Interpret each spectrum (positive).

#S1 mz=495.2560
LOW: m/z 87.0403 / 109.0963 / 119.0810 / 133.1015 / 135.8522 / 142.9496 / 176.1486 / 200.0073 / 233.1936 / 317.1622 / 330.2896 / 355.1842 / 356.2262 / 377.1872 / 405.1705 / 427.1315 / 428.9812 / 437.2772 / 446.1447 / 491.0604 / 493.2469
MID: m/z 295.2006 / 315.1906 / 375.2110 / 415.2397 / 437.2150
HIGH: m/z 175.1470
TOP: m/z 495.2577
Tentative composition C24H40NaO9+. This scan alone may not settle the call. tR 320 s.

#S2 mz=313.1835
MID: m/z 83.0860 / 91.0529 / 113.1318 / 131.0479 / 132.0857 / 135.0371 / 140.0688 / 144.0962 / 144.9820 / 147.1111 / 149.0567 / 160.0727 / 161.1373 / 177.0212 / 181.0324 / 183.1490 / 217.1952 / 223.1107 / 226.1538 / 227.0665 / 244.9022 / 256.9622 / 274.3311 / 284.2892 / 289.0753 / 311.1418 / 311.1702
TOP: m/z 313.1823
Tentative composition C17H29O3S+. This scan alone may not settle the call. Some main peaks are unassigned, so the spectrum may be mixed. tR 322 s.

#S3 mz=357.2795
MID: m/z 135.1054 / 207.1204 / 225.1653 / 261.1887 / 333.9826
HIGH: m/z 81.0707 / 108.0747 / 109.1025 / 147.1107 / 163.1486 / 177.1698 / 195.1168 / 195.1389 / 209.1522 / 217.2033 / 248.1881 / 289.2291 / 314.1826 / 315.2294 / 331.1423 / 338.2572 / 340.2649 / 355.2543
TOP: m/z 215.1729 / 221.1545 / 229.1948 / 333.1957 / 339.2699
Tentative composition C24H37O2+. tR 322 s.

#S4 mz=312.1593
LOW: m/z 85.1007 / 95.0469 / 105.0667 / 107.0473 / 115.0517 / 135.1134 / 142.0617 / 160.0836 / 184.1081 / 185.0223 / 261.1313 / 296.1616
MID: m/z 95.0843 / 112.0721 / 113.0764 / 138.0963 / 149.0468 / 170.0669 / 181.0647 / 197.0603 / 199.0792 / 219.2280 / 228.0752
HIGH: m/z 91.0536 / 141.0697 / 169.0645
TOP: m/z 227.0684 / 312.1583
The ion is C19H22NO3+. Class: Benzodioxoles. tR 324 s.
Fragment ions: 312.1583 C19H22NO3+ (precursor); 197.0603 C13H9O2+ (loss of C6H13NO); 181.0647 C13H9O+ (loss of C6H13NO2); 169.0645 C12H9O+ (loss of C7H13NO2); 149.0468 C8H7NO2+•; 141.0697 C11H9+ (loss of C8H13NO3); 95.0843 C7H11+; 91.0536 C7H7+; 85.1007 C6H13+

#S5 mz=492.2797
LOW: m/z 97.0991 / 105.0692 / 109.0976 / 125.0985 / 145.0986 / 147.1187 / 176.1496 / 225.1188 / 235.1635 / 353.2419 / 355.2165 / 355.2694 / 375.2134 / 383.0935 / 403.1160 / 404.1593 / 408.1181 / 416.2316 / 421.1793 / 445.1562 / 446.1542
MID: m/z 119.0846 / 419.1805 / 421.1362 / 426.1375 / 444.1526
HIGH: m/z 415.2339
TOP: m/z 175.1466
The ion is C23H42NO10+. This scan alone may not settle the call. tR 324 s.

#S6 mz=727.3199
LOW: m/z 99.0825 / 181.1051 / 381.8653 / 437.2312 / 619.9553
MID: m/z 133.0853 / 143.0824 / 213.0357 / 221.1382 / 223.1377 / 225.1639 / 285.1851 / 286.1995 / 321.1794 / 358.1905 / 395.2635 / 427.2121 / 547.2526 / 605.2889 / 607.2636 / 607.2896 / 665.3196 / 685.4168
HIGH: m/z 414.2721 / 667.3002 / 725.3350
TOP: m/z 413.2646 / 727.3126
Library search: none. Formula: undetermined. Mass differences fit C2H4O2 to 667.3002, C6H12O6 to 547.2526. tR 325 s.

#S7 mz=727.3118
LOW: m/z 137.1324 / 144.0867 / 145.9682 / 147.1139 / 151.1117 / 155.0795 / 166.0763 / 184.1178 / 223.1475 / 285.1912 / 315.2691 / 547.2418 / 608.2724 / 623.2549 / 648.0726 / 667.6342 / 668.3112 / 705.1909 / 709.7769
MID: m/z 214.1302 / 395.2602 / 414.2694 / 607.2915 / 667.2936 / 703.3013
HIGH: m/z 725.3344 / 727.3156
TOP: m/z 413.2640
Tentative composition C33H52NaO16+. This scan alone may not settle the call. tR 326 s.
Fragment ions: 727.3156 C33H52NaO16+ (precursor); 623.2549 C27H43O16+ (loss of C6H9Na); 413.2640 C24H38NaO4+; 315.2691 C22H35O+; 223.1475 C17H19+; 151.1117 C10H15O+; 137.1324 C10H17+

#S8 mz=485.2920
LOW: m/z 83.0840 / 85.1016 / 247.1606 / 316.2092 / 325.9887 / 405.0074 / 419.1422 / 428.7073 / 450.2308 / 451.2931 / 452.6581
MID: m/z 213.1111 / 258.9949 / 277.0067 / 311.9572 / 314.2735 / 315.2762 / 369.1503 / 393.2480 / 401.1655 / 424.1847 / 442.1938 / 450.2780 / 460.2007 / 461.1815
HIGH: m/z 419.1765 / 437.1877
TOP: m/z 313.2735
Tentative composition C26H45O6S+. Some main peaks are unassigned, so the spectrum may be mixed. tR 330 s.

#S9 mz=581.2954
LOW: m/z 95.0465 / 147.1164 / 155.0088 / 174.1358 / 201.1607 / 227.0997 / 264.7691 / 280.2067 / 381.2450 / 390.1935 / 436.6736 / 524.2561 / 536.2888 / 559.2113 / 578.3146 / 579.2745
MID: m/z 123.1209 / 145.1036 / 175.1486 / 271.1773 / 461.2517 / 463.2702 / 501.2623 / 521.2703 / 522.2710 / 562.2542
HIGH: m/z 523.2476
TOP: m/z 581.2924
Tentative composition C28H46NaO11+. This scan alone may not settle the call. tR 330 s.

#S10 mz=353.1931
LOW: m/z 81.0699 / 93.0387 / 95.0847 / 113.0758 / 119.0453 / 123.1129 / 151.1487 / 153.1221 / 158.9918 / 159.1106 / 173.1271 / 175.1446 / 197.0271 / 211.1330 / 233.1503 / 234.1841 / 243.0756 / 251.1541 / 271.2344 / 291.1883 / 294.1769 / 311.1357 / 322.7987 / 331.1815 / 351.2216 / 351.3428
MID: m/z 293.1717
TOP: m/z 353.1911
Tentative composition C17H30NaO6+. tR 333 s.
Fragment ions: 353.1911 C17H30NaO6+ (precursor); 293.1717 C15H26NaO4+ (loss of C2H4O2); 233.1503 C13H22NaO2+ (loss of C4H8O4); 211.1330 C12H19O3+ (loss of C5H11NaO3); 151.1487 C11H19+; 95.0847 C7H11+; 81.0699 C6H9+

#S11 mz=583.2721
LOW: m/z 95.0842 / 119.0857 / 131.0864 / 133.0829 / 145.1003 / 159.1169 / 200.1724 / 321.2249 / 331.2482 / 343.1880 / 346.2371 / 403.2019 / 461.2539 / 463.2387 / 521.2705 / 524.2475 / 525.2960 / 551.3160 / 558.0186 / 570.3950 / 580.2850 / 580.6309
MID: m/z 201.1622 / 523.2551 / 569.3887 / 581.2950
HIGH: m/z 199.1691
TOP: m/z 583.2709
Tentative composition C27H44NaO12+. tR 337 s.
Fragment ions: 583.2709 C27H44NaO12+ (precursor); 523.2551 C27H39O10+ (loss of H5NaO2); 521.2705 C26H42NaO9+ (loss of CH2O3); 461.2539 C26H37O7+ (loss of CH7NaO5); 343.1880 C19H28NaO4+; 331.2482 C18H35O5+; 199.1691 C12H23O2+; 159.1169 C12H15+; 145.1003 C11H13+

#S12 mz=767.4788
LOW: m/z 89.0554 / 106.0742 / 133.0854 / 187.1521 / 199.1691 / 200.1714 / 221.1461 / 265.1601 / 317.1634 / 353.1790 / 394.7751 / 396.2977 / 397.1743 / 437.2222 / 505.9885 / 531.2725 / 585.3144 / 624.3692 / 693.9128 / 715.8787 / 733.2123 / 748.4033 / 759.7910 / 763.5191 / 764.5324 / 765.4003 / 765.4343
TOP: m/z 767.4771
Tentative composition C36H72NaO15+. This scan alone may not settle the call. tR 337 s.

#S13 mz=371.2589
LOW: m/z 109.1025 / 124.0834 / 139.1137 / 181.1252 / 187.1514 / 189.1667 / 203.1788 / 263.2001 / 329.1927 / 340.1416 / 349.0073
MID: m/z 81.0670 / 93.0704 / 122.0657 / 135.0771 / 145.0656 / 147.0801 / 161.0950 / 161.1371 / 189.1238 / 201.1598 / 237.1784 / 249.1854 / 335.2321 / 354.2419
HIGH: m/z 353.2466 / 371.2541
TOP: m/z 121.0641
Tentative composition C24H35O3+. tR 338 s.
Fragment ions: 353.2466 C24H33O2+ (loss of H2O); 263.2001 C17H27O2+ (loss of C7H8O); 249.1854 C16H25O2+ (loss of C8H10O); 203.1788 C15H23+ (loss of C9H12O3); 161.0950 C11H13O+; 147.0801 C10H11O+; 121.0641 C8H9O+; 93.0704 C7H9+

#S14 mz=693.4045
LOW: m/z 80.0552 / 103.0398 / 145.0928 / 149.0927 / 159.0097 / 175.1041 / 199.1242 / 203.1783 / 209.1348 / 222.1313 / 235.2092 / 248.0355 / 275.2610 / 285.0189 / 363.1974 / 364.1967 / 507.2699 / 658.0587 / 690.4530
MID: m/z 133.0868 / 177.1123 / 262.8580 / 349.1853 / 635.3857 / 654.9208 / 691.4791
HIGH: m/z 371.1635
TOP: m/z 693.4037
Tentative composition C32H62NaO14+. This ion alone may not settle the call. tR 339 s.

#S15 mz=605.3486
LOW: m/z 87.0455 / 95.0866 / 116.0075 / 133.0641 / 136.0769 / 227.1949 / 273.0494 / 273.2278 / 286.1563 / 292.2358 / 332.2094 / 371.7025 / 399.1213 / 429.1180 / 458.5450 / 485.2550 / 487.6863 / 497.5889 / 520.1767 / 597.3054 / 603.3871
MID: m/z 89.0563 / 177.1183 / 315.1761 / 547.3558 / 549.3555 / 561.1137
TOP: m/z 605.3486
The ion is C28H54NaO12+. This scan alone may not settle the call. tR 339 s.

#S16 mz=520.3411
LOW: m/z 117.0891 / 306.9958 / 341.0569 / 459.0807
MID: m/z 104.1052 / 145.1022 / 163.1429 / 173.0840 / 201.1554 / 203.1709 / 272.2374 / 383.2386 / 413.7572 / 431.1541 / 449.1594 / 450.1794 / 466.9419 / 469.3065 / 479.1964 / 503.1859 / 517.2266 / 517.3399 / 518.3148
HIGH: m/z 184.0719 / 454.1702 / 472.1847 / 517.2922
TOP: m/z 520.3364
Tentative composition C26H51NO7P+. Some main peaks are unassigned, so the spectrum may be mixed. tR 340 s.

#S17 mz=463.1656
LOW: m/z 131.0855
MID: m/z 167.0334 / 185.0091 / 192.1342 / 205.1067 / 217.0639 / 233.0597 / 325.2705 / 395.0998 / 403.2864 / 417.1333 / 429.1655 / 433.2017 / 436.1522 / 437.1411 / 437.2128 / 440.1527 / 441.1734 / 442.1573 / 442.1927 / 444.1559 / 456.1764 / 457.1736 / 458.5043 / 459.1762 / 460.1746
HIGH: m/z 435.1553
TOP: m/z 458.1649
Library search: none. Formula: undetermined. Mass differences fit HCN to 436.1522. By mass alone: 131.0855 C10H11+. tR 340 s.

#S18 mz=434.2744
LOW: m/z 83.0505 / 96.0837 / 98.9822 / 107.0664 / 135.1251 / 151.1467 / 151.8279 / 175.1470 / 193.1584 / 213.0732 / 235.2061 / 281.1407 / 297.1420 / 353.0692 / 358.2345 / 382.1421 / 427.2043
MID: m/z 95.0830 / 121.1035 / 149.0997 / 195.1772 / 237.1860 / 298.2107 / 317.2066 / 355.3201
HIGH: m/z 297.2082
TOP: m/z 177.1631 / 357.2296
The ion is C21H40NO8+. This scan alone may not settle the call. tR 342 s.

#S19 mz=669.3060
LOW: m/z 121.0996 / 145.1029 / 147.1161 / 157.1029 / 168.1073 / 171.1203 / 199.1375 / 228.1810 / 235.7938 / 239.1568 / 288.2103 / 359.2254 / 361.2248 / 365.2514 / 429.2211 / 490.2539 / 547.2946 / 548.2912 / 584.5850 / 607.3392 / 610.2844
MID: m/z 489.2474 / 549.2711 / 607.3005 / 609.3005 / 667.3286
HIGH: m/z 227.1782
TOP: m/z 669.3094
The ion is C31H50NaO14+. This scan alone may not settle the call. tR 343 s.

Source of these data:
Organism: Homo sapiens
Acquired on: maXis impact HD
Preparation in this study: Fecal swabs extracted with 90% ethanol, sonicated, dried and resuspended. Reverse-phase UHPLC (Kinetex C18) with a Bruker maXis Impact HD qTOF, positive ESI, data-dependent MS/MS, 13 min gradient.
Extract: 90% ethanol-water
Method: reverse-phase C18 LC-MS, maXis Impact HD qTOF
Material: stool (fecal swab)
Data set: American Gut Phase 1 - Metabolomics
